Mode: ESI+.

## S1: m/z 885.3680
peaks = [(91.0531, 39), (107.9648, 25), (119.0857, 641, "C9H11+"), (120.0900, 70), (235.1501, 33), (260.9907, 32), (313.1940, 39, "C17H30O3P+"), (337.0222, 29), (357.1346, 31), (377.0535, 51), (393.1615, 26, "C24H26O3P+"), (417.0844, 26), (453.0830, 27), (455.0999, 83), (456.1001, 42), (495.1390, 92, "C37H19O2+"), (496.1359, 41), (507.2437, 30, "C27H41O5P2+"), (571.1606, 37, "C36H29O3P2+"), (611.2015, 30), (649.2145, 230), (650.2177, 83), (689.2409, 260), (690.2437, 112), (691.2349, 24), (691.2735, 23), (729.2719, 60), (767.2898, 459, "C44H49O8P2+"), (768.2968, 247, "C44H50O8P2+•"), (769.3058, 35, "C44H51O8P2+"), (807.3231, 319, "C47H53O8P2+"), (808.3195, 141), (809.3260, 46), (883.7293, 24), (885.3661, 999, "precursor")]
Result: [M+H]+ of C53H58O8P2; best candidate, uncertain: CC(C)(c1ccccc1)c1ccc(OP2(=O)OCC3(CO2)COP(=O)(Oc2ccc(C(C)(C)c4ccccc4)cc2C(C)(C)c2ccccc2)OC3)c(C(C)(C)c2ccccc2)c1. Observed at 396 s.
Candidates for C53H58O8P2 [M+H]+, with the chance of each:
- CC(C)(c1ccccc1)c1ccc(OP2(=O)OCC3(CO2)COP(=O)(Oc2ccc(C(C)(C)c4ccccc4)cc2C(C)(C)c2ccccc2)OC3)c(C(C)(C)c2ccccc2)c1, p=54%
- something else, p=46%

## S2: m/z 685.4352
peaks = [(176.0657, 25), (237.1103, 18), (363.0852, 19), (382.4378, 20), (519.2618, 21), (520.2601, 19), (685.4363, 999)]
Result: Ion formula probably C42H63NaO4P+. This ion alone may not settle the call. Observed at 400 s.

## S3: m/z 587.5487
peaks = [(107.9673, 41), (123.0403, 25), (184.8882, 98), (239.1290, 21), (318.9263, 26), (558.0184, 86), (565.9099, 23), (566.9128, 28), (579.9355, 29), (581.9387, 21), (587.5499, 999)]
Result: Ion formula C36H72N2NaO2+; adduct and structure open. This ion alone may not settle the call. Observed at 422 s.

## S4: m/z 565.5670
peaks = [(107.9675, 36), (123.0806, 40, "C8H11O+"), (184.8865, 73), (240.0929, 36), (281.2955, 97, "C18H37N2+"), (282.2805, 863, "C18H36NO+"), (283.2845, 148), (284.8183, 42), (291.1649, 35), (299.3047, 230), (300.3098, 51), (309.3303, 102), (310.3111, 999, "C20H40NO+"), (311.3135, 228), (314.1255, 32), (318.9229, 58), (327.3371, 256, "C20H43N2O+"), (328.3426, 74), (355.9269, 44), (459.8507, 34), (563.3461, 41), (563.3794, 57), (565.5682, 53, "precursor")]
Result: Ion formula probably C36H73N2O2+. This spectrum alone may not be enough to confirm it. Observed at 424 s.
Candidates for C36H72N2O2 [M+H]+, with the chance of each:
- N-[2-(hexadecanoylamino)ethyl]octadecanamide, CCCCCCCCCCCCCCCCCC(=O)NCCNC(=O)CCCCCCCCCCCCCCC, p=11%
- CCCCCCCCCCCCCCCC(=O)NCCN(CC)C(=O)CCCCCCCCCCCCCCC (in silico), p=5%
- something else, p=84%

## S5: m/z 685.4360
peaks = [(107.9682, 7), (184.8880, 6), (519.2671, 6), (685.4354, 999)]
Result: Reads as siloxane background ion. This scan alone may not settle the call. Observed at 440 s.

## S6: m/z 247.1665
peaks = [(64.9777, 50), (107.0594, 116), (107.9693, 103), (124.0872, 999, "C6H10N3+"), (125.0878, 51), (148.0863, 237, "C8H10N3+"), (165.1121, 118)]
Result: Ion formula probably C12H19N6+. This scan alone may not settle the call. Observed at 440 s.

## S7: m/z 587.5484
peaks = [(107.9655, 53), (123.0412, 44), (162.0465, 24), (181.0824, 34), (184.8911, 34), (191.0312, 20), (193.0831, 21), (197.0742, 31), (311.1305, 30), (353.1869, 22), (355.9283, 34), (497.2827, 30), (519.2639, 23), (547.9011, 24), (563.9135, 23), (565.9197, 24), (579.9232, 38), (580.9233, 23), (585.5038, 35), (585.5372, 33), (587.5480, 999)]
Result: Reads as inorganic or metal-containing ion. This scan alone may not settle the call. Observed at 456 s.

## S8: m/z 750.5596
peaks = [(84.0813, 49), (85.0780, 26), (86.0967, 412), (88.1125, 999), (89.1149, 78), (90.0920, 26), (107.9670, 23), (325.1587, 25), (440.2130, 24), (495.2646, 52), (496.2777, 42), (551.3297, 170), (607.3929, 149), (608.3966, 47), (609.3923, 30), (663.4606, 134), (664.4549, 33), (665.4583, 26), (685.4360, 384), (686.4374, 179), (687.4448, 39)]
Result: Fragments with one fitting formula: 88.1125 C5H14N+, 86.0967 C5H12N+. Commonly read as 86.0967 (leucine or isoleucine immonium), though other structures fit. No formula scored well. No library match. Observed at 495 s.

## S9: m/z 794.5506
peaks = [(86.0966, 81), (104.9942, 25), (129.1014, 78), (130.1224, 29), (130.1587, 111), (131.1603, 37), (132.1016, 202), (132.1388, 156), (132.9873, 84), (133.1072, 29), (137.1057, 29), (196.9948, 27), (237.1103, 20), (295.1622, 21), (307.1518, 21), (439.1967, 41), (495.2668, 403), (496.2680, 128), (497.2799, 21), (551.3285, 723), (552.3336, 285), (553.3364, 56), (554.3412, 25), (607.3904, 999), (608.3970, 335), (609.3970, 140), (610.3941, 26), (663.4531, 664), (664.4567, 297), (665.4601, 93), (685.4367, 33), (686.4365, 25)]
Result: Fragments with one fitting formula: 132.1388 C7H18NO+, 86.0966 C5H12N+. No formula scored well. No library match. Observed at 497 s.

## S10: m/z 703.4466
peaks = [(104.9942, 54, "C4H2NaO2+"), (184.8881, 59), (197.0801, 63), (383.1444, 68), (439.2117, 69), (495.2665, 546, "C30H40O4P+"), (496.2742, 110, "C30H41O4P+•"), (551.3271, 697, "C32H49NaO4P+"), (552.3422, 91), (607.3909, 999), (608.3933, 105), (663.4548, 445, "C42H64O4P+"), (664.4514, 67), (701.4129, 147)]
Result: Ion formula probably C42H65NaO5P+. Observed at 503 s.

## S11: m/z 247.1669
peaks = [(83.0608, 30), (107.0602, 42, "C6H7N2+"), (124.0870, 999, "C6H10N3+"), (125.0897, 48), (148.0876, 220, "C8H10N3+"), (165.1140, 104, "C8H13N4+"), (189.1162, 24)]
Result: Ion formula probably C12H19N6+. Observed at 561 s.

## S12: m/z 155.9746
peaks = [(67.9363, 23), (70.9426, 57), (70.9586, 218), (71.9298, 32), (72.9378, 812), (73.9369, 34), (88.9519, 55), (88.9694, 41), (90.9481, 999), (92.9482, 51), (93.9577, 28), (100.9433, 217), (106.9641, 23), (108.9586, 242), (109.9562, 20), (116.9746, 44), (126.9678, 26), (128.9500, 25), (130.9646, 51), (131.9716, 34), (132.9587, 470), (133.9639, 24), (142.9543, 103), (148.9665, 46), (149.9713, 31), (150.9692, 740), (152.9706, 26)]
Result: Reads as inorganic or metal-containing ion. Observed at 570 s.

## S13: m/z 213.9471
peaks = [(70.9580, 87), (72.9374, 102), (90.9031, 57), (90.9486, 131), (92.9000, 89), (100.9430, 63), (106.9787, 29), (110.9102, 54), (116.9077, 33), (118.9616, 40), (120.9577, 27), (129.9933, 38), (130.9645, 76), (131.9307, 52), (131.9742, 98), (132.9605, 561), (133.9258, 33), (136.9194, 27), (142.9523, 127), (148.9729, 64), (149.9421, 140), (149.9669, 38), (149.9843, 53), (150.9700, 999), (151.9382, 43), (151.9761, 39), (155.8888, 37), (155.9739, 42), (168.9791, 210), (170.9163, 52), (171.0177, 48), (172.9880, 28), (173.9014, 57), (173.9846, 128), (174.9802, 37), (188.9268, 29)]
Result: Reads as inorganic or metal-containing ion. Observed at 576 s.

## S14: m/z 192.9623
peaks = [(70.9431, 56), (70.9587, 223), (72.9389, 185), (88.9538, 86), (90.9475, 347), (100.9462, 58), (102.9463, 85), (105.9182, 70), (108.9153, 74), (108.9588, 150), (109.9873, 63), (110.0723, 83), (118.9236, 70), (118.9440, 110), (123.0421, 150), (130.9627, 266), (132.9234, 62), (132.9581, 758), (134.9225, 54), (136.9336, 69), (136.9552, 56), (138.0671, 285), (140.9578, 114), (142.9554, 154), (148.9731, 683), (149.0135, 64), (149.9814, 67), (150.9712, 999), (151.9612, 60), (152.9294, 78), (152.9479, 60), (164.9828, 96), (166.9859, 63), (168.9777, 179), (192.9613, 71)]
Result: Reads as inorganic or metal-containing ion. Observed at 580 s.

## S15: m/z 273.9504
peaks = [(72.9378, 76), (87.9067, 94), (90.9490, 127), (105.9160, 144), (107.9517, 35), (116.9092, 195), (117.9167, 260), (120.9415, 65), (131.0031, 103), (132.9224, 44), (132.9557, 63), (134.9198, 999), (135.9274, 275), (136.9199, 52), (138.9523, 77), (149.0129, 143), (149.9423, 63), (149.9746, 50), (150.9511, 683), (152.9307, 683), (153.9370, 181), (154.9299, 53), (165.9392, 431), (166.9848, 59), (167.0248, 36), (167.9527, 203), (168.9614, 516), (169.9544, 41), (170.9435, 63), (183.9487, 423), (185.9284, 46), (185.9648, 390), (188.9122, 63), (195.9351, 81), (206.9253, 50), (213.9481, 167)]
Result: Reads as inorganic or metal-containing ion. Observed at 581 s.

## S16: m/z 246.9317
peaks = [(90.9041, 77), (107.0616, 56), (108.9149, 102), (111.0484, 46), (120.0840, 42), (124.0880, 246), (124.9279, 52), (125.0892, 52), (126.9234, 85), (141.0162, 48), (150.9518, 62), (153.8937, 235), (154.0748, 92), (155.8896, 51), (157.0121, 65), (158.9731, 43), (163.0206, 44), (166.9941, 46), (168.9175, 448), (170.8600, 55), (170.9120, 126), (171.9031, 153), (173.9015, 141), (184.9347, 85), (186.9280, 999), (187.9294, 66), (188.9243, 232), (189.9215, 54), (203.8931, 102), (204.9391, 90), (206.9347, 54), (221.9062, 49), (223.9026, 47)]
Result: Reads as inorganic or metal-containing ion. Observed at 594 s.

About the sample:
Source: Bifidobacterium longum subsp. infantis
Mass spectrometer: impact HD
Treatment: reference chemical compound mix
Medium: diluted BHI
Extract: methanol-water (1:1)
Setting: anaerobic
Time: 48 h
Material: bacterial culture
Strain: ATCC 15697
Dataset: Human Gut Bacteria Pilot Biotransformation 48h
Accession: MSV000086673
